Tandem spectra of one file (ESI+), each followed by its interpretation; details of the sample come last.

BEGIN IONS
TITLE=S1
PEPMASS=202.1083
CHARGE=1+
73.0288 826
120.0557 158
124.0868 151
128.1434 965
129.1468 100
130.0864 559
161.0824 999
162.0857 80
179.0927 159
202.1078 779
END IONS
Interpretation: Best ion formula, uncertain: C9H16NO4+. This scan alone may not settle the call. RT = 7.8 min

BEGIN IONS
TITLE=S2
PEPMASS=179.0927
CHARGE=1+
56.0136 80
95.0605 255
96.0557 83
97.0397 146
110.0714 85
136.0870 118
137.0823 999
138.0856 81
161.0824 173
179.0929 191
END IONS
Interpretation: Likely formula C8H10N4O ([M+H]+, ion C8H11N4O+). RT = 7.9 min.
Annotated peaks: 179.0929 precursor | 161.0824 C8H9N4+ (loss of H2O) | 137.0823 C6H9N4+ (loss of C2H2O) | 136.0870 C7H10N3+ (loss of HNCO) | 110.0714 C5H8N3+ (loss of C3H3NO) | 97.0397 C4H5N2O+ (loss of C4H6N2) | 96.0557 C4H6N3+ (loss of C4H5NO) | 95.0605 C5H7N2+ (loss of C3H4N2O) | 56.0136 C2H2NO+

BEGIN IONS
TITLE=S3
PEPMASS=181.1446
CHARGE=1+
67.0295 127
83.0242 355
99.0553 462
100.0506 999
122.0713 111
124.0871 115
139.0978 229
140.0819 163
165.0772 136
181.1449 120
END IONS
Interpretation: Best ion formula, uncertain: C9H17N4+. The call may need more than this one scan. Much of the strong signal is not assigned to this ion. RT = 7.9 min

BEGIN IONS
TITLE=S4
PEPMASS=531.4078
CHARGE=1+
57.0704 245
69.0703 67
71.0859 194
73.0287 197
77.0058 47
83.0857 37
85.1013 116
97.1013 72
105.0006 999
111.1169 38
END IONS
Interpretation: Likely CCCCCCCCCCCCOC(=O)CCSCCC(=O)OCCCCCCC(O)CCCCC or a close isomer (C30H58O5S, [M+H]+). RT = 7.9 min.
Possible structures for C30H58O5S [M+H]+ (probability): Didodecyl 3,3'-sulphinylbispropionate, CCCCCCCCCCCCOC(=O)CC[S+]([O-])CCC(=O)OCCCCCCCCCCCC (0.30) | CCCCCCCCCCCCOC(=O)CCSCCC(=O)OCCCCCCC(O)CCCCC (0.05) | CCCCCCCCCCCCOC(=O)CCSCC(O)C(=O)OCCCCCCCCCCCC (0.04) | CC(C)CCCCCCCCCOC(=O)CC[S+]([O-])CCC(=O)OCCCCCCCCCC(C)C (in silico) (0.03) | CCCCCCCCCCCCOC(=O)CCSCCC(=O)OCCCCCCCCCCCCO (in silico) (0.03) | other (0.55)
Annotated peaks: 105.0006 C3H5O2S+ | 97.1013 C7H13+ | 85.1013 C6H13+ | 77.0058 C2H5OS+ | 73.0287 C3H5O2+ | 71.0859 C5H11+ | 69.0703 C5H9+ | 57.0704 C4H9+

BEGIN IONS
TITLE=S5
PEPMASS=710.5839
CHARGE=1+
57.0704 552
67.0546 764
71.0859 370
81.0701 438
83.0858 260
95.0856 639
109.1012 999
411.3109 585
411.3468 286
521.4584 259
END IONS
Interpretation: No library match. Formula: undetermined. Fragments with one fitting formula: 109.1012 C8H13+, 95.0856 C7H11+, 83.0858 C6H11+, 81.0701 C6H9+, 71.0859 C5H11+, 67.0546 C5H7+, 57.0704 C4H9+. RT = 7.9 min

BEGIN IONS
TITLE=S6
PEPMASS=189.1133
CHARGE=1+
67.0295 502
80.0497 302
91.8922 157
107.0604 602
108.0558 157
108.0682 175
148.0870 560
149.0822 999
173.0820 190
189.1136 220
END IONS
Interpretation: Ion formula C10H13N4+; adduct and structure open. This scan alone may not settle the call. RT = 8.0 min.
Annotated peaks: 189.1136 precursor | 173.0820 C9H9N4+ (loss of CH4) | 149.0822 C7H9N4+ (loss of C3H4) | 148.0870 C8H10N3+ (loss of C2H3N) | 108.0682 C6H8N2+• | 108.0558 C5H6N3+ (loss of C5H7N) | 107.0604 C6H7N2+ (loss of C4H6N2) | 80.0497 C5H6N+ | 67.0295 C3H3N2+

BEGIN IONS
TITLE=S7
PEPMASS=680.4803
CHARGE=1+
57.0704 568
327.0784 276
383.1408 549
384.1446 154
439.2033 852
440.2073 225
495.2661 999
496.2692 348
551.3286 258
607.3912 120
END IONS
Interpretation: [M+NH4]+ of C42H63O4P; best candidate, uncertain: Tris(2,4-di-tert-butylphenyl)phosphate, CC(C)(C)c1ccc(OP(=O)(Oc2ccc(C(C)(C)C)cc2C(C)(C)C)Oc2ccc(C(C)(C)C)cc2C(C)(C)C)c(C(C)(C)C)c1. Class: Organic phosphoric acids and derivatives. RT = 8.0 min.
Possible structures for C42H63O4P [M+NH4]+ (probability): Tris(2,4-di-tert-butylphenyl)phosphate, CC(C)(C)c1ccc(OP(=O)(Oc2ccc(C(C)(C)C)cc2C(C)(C)C)Oc2ccc(C(C)(C)C)cc2C(C)(C)C)c(C(C)(C)C)c1 (0.54) | other (0.46)
Annotated peaks: 607.3912 C38H56O4P+ (loss of C4H11N) | 551.3286 C34H48O4P+ | 495.2661 C30H40O4P+ | 439.2033 C26H32O4P+ | 383.1408 C22H24O4P+ | 327.0784 C18H16O4P+ | 57.0704 C4H9+

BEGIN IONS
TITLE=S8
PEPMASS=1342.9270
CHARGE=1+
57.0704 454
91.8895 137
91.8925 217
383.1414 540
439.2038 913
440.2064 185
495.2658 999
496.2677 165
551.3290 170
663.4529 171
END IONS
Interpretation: [2M+NH4]+ of C42H63O4P, probably Tris(2,4-di-tert-butylphenyl)phosphate, CC(C)(C)c1ccc(OP(=O)(Oc2ccc(C(C)(C)C)cc2C(C)(C)C)Oc2ccc(C(C)(C)C)cc2C(C)(C)C)c(C(C)(C)C)c1. Another ion of the same compound would help confirm this. RT = 8.0 min.
Annotated peaks: 495.2658 C30H40O4P+ | 439.2038 C26H32O4P+ | 383.1414 C22H24O4P+ | 57.0704 C4H9+

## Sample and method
Species: Homo sapiens
MS platform: Q Exactive
Study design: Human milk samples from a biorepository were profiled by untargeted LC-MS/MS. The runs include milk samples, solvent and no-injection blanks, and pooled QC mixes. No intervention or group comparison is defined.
Material: human milk
Tags: Human milk, Breastmilk
Repository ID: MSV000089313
